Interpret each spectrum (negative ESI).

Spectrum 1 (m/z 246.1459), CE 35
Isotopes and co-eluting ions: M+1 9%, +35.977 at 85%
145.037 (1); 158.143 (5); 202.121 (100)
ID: Ion C10H20N3O4-, likely [M-H]- of C10H21N3O4; structure open. Class: Carboxylic acids and derivatives. Observed at 10.3 min.
Structure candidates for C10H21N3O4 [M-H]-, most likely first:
Lysyl threonine, CC(O)C(NC(=O)C(N)CCCCN)C(=O)O, p=0.34
Thr-Lys, CC(O)C(N)C(=O)NC(CCCCN)C(=O)O, p=0.18
not listed, p=0.48

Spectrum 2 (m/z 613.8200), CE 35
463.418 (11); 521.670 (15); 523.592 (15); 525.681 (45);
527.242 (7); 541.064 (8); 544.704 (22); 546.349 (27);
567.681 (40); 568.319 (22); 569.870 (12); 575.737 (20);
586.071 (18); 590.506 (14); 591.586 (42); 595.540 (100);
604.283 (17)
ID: Reads as inorganic or metal-containing ion. The spectrum may be mixed. Observed at 5.7 min.

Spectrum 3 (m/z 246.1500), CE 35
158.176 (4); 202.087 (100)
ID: Best ion formula, uncertain: C15H20NO2-. The spectrum may be mixed. Observed at 10.0 min.

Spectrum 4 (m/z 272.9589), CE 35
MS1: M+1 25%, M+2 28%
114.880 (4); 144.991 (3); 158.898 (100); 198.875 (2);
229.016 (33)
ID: Reads as inorganic or metal-containing ion. Observed at 9.3 min.

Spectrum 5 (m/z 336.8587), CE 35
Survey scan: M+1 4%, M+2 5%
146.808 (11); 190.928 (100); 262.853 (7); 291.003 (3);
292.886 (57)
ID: Reads as inorganic or metal-containing ion. Observed at 5.1 min.

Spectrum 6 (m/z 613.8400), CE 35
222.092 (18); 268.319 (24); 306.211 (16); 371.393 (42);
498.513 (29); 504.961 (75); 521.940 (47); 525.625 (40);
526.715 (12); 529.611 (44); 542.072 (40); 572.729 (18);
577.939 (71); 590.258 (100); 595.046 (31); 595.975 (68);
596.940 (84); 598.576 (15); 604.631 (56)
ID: Reads as inorganic or metal-containing ion. The spectrum may be mixed. Observed at 7.3 min.

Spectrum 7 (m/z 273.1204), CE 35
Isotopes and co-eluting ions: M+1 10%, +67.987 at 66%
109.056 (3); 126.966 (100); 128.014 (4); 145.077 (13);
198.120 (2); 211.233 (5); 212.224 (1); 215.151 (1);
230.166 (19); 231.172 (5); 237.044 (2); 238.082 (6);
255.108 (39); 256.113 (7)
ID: Best ion formula, uncertain: C10H17N4O5-. Some main peaks are unassigned, so the spectrum may be mixed. Observed at 11.5 min.

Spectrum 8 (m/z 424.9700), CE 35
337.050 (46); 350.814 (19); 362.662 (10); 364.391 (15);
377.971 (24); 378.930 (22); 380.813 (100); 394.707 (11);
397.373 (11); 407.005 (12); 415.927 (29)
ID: Reads as inorganic or metal-containing ion. The spectrum may be mixed. Observed at 5.8 min.

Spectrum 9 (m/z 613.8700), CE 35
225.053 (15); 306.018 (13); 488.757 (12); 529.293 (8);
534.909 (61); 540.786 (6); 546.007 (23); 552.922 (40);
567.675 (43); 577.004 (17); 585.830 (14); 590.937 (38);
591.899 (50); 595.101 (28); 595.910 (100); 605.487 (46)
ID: Reads as inorganic or metal-containing ion. The spectrum may be mixed. Observed at 6.4 min.

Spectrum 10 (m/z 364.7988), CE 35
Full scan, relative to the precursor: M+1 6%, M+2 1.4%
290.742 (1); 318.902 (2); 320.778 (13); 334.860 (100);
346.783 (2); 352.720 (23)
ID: Reads as inorganic or metal-containing ion. Observed at 5.1 min.

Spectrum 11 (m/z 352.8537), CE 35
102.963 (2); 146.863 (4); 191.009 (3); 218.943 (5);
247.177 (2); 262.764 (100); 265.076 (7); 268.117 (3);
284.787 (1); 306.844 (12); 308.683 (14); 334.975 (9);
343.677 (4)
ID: Reads as inorganic or metal-containing ion. Observed at 6.2 min.

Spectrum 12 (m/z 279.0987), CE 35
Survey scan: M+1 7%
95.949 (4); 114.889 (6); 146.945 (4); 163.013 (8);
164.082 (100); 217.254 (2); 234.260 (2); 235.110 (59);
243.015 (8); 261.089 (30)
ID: Best ion formula, uncertain: C13H15N2O5-. Some main peaks are unassigned, so the spectrum may be mixed. Observed at 14.5 min.

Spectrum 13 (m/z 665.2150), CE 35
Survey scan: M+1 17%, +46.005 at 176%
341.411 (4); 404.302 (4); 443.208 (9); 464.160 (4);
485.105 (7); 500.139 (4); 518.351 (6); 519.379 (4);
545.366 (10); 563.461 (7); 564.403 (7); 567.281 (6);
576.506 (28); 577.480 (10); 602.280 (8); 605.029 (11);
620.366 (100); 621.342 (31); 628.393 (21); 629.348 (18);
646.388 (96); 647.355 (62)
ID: Best ion formula, uncertain: C24H41O21-. This scan alone may not settle the call. Some main peaks are unassigned, so the spectrum may be mixed. Observed at 17.1 min.

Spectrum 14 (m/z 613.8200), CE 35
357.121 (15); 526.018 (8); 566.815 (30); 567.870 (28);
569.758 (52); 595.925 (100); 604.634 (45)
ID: Reads as inorganic or metal-containing ion. The spectrum may be mixed. Observed at 7.2 min.

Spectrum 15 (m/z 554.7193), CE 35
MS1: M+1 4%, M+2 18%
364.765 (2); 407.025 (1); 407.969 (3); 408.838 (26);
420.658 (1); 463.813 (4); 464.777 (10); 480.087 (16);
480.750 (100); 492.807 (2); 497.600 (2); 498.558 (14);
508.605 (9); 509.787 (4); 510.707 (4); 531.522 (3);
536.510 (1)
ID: Reads as inorganic or metal-containing ion. Observed at 5.2 min.

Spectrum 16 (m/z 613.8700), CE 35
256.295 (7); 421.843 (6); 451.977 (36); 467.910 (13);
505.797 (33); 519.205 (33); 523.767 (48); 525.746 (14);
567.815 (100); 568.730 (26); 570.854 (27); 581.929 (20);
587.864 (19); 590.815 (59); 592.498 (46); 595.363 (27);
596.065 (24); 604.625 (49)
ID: Reads as inorganic or metal-containing ion. The spectrum may be mixed. Observed at 5.5 min.

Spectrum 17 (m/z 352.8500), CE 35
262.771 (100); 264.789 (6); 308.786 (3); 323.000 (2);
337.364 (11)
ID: Reads as inorganic or metal-containing ion. Observed at 6.1 min.

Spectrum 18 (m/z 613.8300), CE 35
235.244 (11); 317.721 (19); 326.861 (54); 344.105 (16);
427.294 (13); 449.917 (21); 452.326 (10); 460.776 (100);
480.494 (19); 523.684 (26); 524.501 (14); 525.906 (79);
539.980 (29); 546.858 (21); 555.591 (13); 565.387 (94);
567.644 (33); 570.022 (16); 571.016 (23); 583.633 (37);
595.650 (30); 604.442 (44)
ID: Reads as inorganic or metal-containing ion. The spectrum may be mixed. Observed at 6.1 min.

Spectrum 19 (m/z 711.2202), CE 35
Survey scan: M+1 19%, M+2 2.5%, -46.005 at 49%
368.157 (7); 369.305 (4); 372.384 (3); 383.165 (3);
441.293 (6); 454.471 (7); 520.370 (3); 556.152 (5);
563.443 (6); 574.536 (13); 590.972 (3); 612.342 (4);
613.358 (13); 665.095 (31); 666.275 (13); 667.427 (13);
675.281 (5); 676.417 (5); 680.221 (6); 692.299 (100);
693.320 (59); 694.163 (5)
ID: Best ion formula, uncertain: C25H43O23-. This ion alone may not settle the call. Some main peaks are unassigned, so the spectrum may be mixed. Observed at 17.5 min.

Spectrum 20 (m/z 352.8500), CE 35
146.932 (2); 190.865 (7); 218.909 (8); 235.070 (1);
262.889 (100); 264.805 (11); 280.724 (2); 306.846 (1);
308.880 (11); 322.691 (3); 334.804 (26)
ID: Reads as inorganic or metal-containing ion. Observed at 5.1 min.

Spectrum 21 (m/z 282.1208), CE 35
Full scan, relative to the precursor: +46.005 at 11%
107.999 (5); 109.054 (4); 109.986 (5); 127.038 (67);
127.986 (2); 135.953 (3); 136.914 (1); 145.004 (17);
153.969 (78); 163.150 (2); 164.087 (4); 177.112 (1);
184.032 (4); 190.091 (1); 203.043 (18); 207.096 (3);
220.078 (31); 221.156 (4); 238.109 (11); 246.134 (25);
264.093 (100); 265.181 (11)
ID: Best ion formula, uncertain: C10H21ClN3O4-. This ion alone may not settle the call. Some main peaks are unassigned, so the spectrum may be mixed. Observed at 10.3 min.

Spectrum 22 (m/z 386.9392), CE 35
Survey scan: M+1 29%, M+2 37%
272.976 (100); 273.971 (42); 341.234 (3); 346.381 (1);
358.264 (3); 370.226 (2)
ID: Reads as inorganic or metal-containing ion. Observed at 9.5 min.

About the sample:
Listed for the study as a whole: food metagenome, blank sample
Mass spectrometer: LTQ-FT (Thermo Fisher Scientific)
Sample: organism: food metagenome; food: Natto
Study: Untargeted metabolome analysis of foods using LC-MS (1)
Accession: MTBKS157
